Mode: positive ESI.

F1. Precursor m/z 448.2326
105.033:37[C7H5O+] 149.060:47[C9H9O2+] 163.075:100[C10H11O2+] 164.079:5
Assignment: Likely formula C24H30O7 ([M+NH4]+, ion C24H34NO7+). Retention time: 380 s.

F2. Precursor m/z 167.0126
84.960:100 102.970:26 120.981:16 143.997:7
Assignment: Likely inorganic or metal-containing ion. Retention time: 366 s.

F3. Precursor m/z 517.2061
105.034:17[C7H5O+] 113.060:4[C6H9O2+] 149.060:100[C9H9O2+] 193.086:11[C11H13O3+]
Assignment: Tentative composition C27H33O10+. Retention time: 370 s.

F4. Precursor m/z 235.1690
57.070:19[C4H9+ (piece *C(C)(C)C)] 105.034:1[C7H5O+ benzoyl] 123.044:2[C7H7O2+] 179.107:27[C11H15O2+ (piece *c1cc(C=O)cc(C(C)(C)C)c1O)] 180.110:1 235.169:100[C15H23O2+ (precursor)]
Assignment: Likely 3,5-Ditert-butyl-4-hydroxybenzaldehyde, CC(C)(C)c1cc(C=O)cc(C(C)(C)C)c1O (C15H22O2, [M+H]+). Retention time: 373 s.
Ranked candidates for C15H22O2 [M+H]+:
3,5-Ditert-butyl-4-hydroxybenzaldehyde, CC(C)(C)c1cc(C=O)cc(C(C)(C)C)c1O 88%
3,5-Di-tert-butylsalicylaldehyde, CC(C)(C)c1cc(C=O)c(O)c(C(C)(C)C)c1 6%
something else 6%

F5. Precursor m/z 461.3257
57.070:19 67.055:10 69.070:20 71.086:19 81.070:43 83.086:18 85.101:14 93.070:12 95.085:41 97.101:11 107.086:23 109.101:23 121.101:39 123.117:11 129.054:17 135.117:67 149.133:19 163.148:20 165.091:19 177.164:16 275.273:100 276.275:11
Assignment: Formula candidates: C28H45O5+ 0.87. Assuming C28H45O5+: main product ions: 275.273 C20H35+, 177.164 C13H21+, 165.091 C10H13O2+, 163.148 C12H19+, 149.133 C11H17+, 135.117 C10H15+, 129.054 C6H9O3+, 123.117 C9H15+, 121.101 C9H13+, 109.101 C8H13+, 107.086 C8H11+, 97.101 C7H13+, 95.085 C7H11+, 93.070 C7H9+, 85.101 C6H13+, 83.086 C6H11+, 81.070 C6H9+, 71.086 C5H11+, 69.070 C5H9+, 67.055 C5H7+, 57.070 C4H9+. Retention time: 368 s.

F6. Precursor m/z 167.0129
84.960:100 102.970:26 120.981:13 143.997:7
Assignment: Likely inorganic or metal-containing ion. Retention time: 402 s.

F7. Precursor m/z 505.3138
55.055:3[C4H7+] 69.070:7[C5H9+] 71.086:6[C5H11+] 81.070:11[C6H9+] 83.086:6[C6H11+] 89.060:4[C4H9O2+] 93.070:4[C7H9+] 95.085:12[C7H11+] 97.065:3[C6H9O+] 97.101:5[C7H13+] 99.080:3[C6H11O+] 107.086:7[C8H11+] 109.101:7[C8H13+] 111.080:6[C7H11O+] 119.086:6[C9H11+] 121.101:6[C9H13+] 125.096:9[C8H13O+] 135.117:4[C10H15+] 189.112:3[C9H17O4+] 223.169:10[C14H23O2+] 487.306:7 505.314:100[C24H50KO8+ (precursor)]
Assignment: Likely formula C24H50O8 ([M+K]+, ion C24H50KO8+). This ion alone may not settle the call. Retention time: 369 s.

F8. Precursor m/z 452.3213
55.055:6[C4H7+] 57.070:14[C4H9+ (piece *CCCC)] 73.065:4[C4H9O+ (piece *OCCCC)] 89.060:100[C4H9O2+] 101.096:15[C6H13O+ (piece *CCOCCCC)] 107.070:23[C4H11O3+] 111.044:16[C6H7O2+] 145.122:67[C8H17O2+ (piece *CCOCCOCCCC)] 155.070:96[C8H11O3+] 157.086:18[C8H13O3+] 163.133:92[C8H19O3+ (piece *OCCOCCOCCCC)] 173.081:15[C8H13O4+] 217.107:30[C10H17O5+] 255.159:19 261.133:8 273.169:8 317.196:39
Assignment: Likely Bis[2-(2-butoxyethoxy)ethyl] hexandioate, CCCCOCCOCCOC(=O)CCCCC(=O)OCCOCCOCCCC (C22H42O8, [M+NH4]+). Retention time: 375 s.
Ranked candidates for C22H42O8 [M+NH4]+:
Bis[2-(2-butoxyethoxy)ethyl] hexandioate, CCCCOCCOCCOC(=O)CCCCC(=O)OCCOCCOCCCC 71%
bis[2-(2-butoxyethoxy)ethyl] 2-propylpropanedioate, CCCCOCCOCCOC(=O)C(CCC)C(=O)OCCOCCOCCCC 3%
something else 26%

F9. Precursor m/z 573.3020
57.070:13[C4H9+] 67.054:5[C5H7+] 71.086:12[C5H11+] 81.070:8[C6H9+] 83.086:8[C6H11+] 85.101:6[C6H13+] 95.086:12[C7H11+] 97.101:6[C7H13+] 98.984:7[H4O4P+] 109.101:8[C8H13+] 125.096:5[C8H13O+] 155.010:24[C3H8O5P+] 227.128:6[C12H19O4+] 313.273:100[C19H37O3+] 314.277:11
Assignment: Probably LPI 16:0, C25H49O12P, as [M+H]+. Retention time: 368 s.

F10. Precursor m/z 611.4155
57.070:11[C4H9+] 69.070:9[C5H9+] 71.086:14[C5H11+] 81.070:50[C6H9+] 85.101:11[C6H13+] 89.060:15 95.086:21[C7H11+] 97.101:9[C7H13+] 109.101:11[C8H13+] 111.117:9[C8H15+] 121.101:12[C9H13+] 133.086:10 135.117:27[C10H15+] 149.133:9[C11H17+] 163.148:22[C12H19+] 177.164:13[C13H21+] 275.273:37[C20H35+] 367.337:16[C27H43+] 385.347:21[C27H45O+] 413.341:26[C28H45O2+] 431.352:100[C28H47O3+] 432.355:14
Assignment: Likely formula C34H58O9 ([M+H]+, ion C34H59O9+). Retention time: 406 s.

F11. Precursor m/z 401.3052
57.070:41[C4H9+] 59.061:26 71.086:19[C5H11+] 81.070:41[C6H9+] 83.086:22[C6H11+] 89.060:28 93.070:18[C7H9+] 95.085:37[C7H11+] 105.033:57[C7H5O+] 107.085:21[C8H11+] 109.101:21[C8H13+] 121.065:37[C8H9O+] 135.117:19[C10H15+] 149.060:26[C9H9O2+] 149.096:84[C10H13O+] 159.117:20[C12H15+] 163.076:36[C10H11O2+] 165.091:29[C10H13O2+] 189.127:19[C13H17O+] 271.154:46 383.290:18 401.304:100[C26H41O3+ (precursor)]
Assignment: Likely formula C26H40O3 ([M+H]+, ion C26H41O3+). Retention time: 382 s.
Ranked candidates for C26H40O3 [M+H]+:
Inecalcitol, CC(CC#CC(C)(C)O)C1CCC2C(=CC=C3CC(O)CC(O)C3)CCCC21C 17%
1-phenylicosane-1,2,3-trione, CCCCCCCCCCCCCCCCCC(=O)C(=O)C(=O)c1ccccc1 4%
something else 79%

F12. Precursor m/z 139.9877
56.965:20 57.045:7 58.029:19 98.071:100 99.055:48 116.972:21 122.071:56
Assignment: Likely inorganic or metal-containing ion. A better scan would help confirm this. Retention time: 406 s.

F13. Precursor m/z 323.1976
137.000:100[C3H6O4P+] 155.010:15[C3H8O5P+] 193.062:4[C7H14O4P+] 211.073:22[C7H16O5P+] 267.135:7[C11H24O5P+ (C4H8 lost)]
Assignment: Likely butyl 3-dibutoxyphosphorylpropanoate, CCCCOC(=O)CCP(=O)(OCCCC)OCCCC (C15H31O5P, [M+H]+). Retention time: 368 s.
Ranked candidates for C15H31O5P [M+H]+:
butyl 3-dibutoxyphosphorylpropanoate, CCCCOC(=O)CCP(=O)(OCCCC)OCCCC 73%
something else 27%

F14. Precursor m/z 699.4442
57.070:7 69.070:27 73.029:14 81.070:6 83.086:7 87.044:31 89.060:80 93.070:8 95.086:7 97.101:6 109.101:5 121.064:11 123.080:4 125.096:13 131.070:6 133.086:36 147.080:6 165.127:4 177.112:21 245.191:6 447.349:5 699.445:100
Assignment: Formula candidates: C41H63O9+ 0.16. Low-mass fragments fit 109.101 C8H13+, 97.101 C7H13+, 95.086 C7H11+, 93.070 C7H9+, 89.060 C4H9O2+, 87.044 C4H7O2+, 83.086 C6H11+, 81.070 C6H9+, 73.029 C3H5O2+, 69.070 C5H9+, 57.070 C4H9+. Often a marker: 89.060 (polyethylene glycol unit); isomers are possible. Retention time: 380 s.

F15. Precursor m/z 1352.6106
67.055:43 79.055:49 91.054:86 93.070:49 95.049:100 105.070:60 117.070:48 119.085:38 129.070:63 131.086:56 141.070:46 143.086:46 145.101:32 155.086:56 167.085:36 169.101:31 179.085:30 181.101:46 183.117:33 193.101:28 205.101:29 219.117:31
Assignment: Low-mass fragments fit 169.101 C13H13+, 155.086 C12H11+, 145.101 C11H13+, 143.086 C11H11+, 141.070 C11H9+, 131.086 C10H11+, 129.070 C10H9+, 119.085 C9H11+, 117.070 C9H9+, 105.070 C8H9+, 93.070 C7H9+, 91.054 C7H7+, 79.055 C6H7+, 67.055 C5H7+. Often a marker: 91.054 (benzyl or tropylium); isomers are possible. Retention time: 373 s.

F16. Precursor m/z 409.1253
57.070:10[C4H9+] 67.055:4[C5H7+] 69.070:4[C5H9+] 71.086:5[C5H11+] 81.070:15[C6H9+] 83.086:4[C6H11+] 93.070:5[C7H9+] 95.085:19[C7H11+] 97.101:4[C7H13+] 101.071:4 107.085:6[C8H11+] 109.101:14[C8H13+] 121.101:4[C9H13+] 125.096:4[C8H13O+] 133.101:6[C10H13+] 145.101:5[C11H13+] 161.132:4[C12H17+] 307.136:4 309.151:43 327.161:29 345.171:4 409.126:100[C21H22NaO7+ (precursor)]
Assignment: Tentative composition C21H22NaO7+. Retention time: 366 s.

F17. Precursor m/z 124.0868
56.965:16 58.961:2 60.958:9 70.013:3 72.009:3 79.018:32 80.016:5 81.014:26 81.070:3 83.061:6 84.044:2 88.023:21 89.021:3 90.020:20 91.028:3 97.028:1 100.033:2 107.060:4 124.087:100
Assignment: Tentative composition C6H10N3+. Some main peaks are unassigned, so the spectrum may be mixed. Retention time: 404 s.

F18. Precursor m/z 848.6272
57.034:8[C3H5O+] 59.050:100[C3H7O+] 115.075:7[C6H11O2+] 117.091:43[C6H13O2+] 175.133:14[C9H19O3+]
Assignment: Likely CC(O)COC(C)COC(C)COC(C)COC(C)COC(C)COC(C)COC(C)COC(C)COC(C)COC(C)COC(C)COC(C)COC(C)CO (C42H86O15, [M+NH4]+). Likely class: Organooxygen compounds. Retention time: 377 s.
Ranked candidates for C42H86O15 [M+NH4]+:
CC(O)COC(C)COC(C)COC(C)COC(C)COC(C)COC(C)COC(C)COC(C)COC(C)COC(C)COC(C)COC(C)COC(C)CO 78%
something else 22%

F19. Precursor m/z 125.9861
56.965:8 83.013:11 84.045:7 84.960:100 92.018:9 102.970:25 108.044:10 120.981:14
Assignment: Likely calcium adduct ion: CaC3H4NO2+. Retention time: 373 s.

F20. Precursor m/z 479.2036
57.070:30[C4H9+] 69.070:36[C5H9+] 71.086:45[C5H11+] 81.070:67[C6H9+] 89.060:33 95.086:55[C7H11+] 97.101:28[C7H13+] 105.034:41[C7H5O+] 107.086:38[C8H11+] 109.101:51[C8H13+] 123.117:15[C9H15+] 125.096:27[C8H13O+] 133.102:29[C10H13+] 135.117:23[C10H15+] 163.075:33[C10H11O2+] 165.091:100[C10H13O2+] 193.123:30[C12H17O2+] 205.123:23[C13H17O2+] 291.194:43 295.071:15 425.342:26 479.204:41[C26H32NaO7+ (precursor)]
Assignment: Likely formula C26H32O7 ([M+Na]+, ion C26H32NaO7+). This ion alone may not settle the call. Retention time: 382 s.

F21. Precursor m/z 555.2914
55.055:5[C4H7+] 57.070:20[C4H9+] 67.055:8[C5H7+] 69.070:9[C5H9+] 71.086:17[C5H11+] 81.070:15[C6H9+] 83.086:12[C6H11+] 85.101:13[C6H13+] 89.060:6[C4H9O2+] 93.070:5[C7H9+] 95.086:19[C7H11+] 97.101:7[C7H13+] 98.984:28[H4O4P+] 107.085:5[C8H11+] 109.028:5[C6H5O2+] 109.101:15[C8H13+] 123.117:5[C9H15+] 125.096:6[C8H13O+] 155.010:100[C3H8O5P+] 239.237:6[C16H31O+] 313.273:61[C19H37O3+] 314.276:6
Assignment: Probably LPI 16:0, C25H49O12P, as [M+H-H2O]+. Retention time: 367 s.

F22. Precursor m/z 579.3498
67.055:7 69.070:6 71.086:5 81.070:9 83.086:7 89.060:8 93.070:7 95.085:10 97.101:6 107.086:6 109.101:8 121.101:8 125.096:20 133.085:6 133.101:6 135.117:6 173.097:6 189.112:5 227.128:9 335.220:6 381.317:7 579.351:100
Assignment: Formula candidates: C30H52NaO9+ 0.19; C32H51O9+ 0.12. Low-mass fragments fit 135.117 C10H15+, 133.101 C10H13+, 121.101 C9H13+, 109.101 C8H13+, 107.086 C8H11+, 97.101 C7H13+, 95.085 C7H11+, 93.070 C7H9+, 89.060 C4H9O2+, 83.086 C6H11+, 81.070 C6H9+, 71.086 C5H11+, 69.070 C5H9+, 67.055 C5H7+. Often a marker: 89.060 (polyethylene glycol unit); isomers are possible. Retention time: 372 s.

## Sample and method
Sample origin: Homo sapiens
MS platform: Q Exactive
Preparation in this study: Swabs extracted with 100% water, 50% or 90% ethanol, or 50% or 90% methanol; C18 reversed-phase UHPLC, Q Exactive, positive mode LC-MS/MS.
This injection: method: C18 RP-UHPLC Q Exactive positive; dose: 1 mg feces; material: feces
Project: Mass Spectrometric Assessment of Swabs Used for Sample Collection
